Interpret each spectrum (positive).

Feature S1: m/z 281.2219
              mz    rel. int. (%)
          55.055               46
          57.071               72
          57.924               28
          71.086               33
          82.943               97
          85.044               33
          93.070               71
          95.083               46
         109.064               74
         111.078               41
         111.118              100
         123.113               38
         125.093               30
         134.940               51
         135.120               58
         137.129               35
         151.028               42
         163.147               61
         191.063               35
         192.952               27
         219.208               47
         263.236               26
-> Formula: undetermined. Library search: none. RT = 16.6 min

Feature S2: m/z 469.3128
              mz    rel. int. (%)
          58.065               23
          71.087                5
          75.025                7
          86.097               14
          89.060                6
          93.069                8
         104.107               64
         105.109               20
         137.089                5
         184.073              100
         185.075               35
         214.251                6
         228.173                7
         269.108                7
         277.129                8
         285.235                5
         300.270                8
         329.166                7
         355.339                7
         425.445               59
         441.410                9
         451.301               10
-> Formula: undetermined. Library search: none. RT = 16.7 min

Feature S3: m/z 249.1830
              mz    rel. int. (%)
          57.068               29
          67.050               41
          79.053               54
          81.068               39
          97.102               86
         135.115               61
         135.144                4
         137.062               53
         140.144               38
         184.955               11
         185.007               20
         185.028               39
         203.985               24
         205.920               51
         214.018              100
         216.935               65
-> Best ion formula, uncertain: C14H26NaO2+. This ion alone may not settle the call. Much of the strong signal is not assigned to this ion. RT = 16.7 min

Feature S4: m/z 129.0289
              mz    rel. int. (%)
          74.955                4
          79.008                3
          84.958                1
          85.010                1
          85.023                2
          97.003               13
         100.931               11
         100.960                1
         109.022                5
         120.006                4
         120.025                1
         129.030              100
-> Precursor loses HF to 109.022, CH4O to 97.003. Formula: undetermined. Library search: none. RT = 16.6 min

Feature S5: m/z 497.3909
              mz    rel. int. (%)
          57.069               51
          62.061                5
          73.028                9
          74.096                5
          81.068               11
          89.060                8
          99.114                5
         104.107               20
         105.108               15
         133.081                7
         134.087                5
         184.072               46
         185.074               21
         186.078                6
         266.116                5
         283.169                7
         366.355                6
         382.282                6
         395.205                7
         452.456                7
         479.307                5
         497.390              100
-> Formula: undetermined. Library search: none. RT = 16.8 min

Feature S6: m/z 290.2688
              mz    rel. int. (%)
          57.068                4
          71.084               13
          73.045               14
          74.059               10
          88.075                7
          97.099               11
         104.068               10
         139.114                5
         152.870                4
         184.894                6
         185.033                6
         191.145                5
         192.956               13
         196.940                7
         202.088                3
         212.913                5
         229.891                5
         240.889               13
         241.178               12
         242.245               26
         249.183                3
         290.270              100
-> Formula: undetermined. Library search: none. RT = 16.7 min

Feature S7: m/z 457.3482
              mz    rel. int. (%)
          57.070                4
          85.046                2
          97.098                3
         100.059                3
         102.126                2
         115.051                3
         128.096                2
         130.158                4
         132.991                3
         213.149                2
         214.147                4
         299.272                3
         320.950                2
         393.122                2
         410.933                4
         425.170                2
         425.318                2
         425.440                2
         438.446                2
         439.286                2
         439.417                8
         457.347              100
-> Formula: undetermined. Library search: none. RT = 16.6 min

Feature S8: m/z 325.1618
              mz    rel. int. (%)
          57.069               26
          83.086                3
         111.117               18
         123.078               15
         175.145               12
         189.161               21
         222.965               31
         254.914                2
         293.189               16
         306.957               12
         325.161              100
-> Formula: undetermined. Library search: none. RT = 16.5 min

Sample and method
Organism: Mus musculus
Instrument: 6545 Q-TOF LC/MS
Run details: health: ARDS (acute respiratory distress syndrome); treatment: IL-4 engineered extracellular vesicles; extract: chloroform-methanol-water (1:3:1); latitude and longitude as deposited: 40.00 N, 83.02 W; material: bronchoalveolar lavage fluid
Project: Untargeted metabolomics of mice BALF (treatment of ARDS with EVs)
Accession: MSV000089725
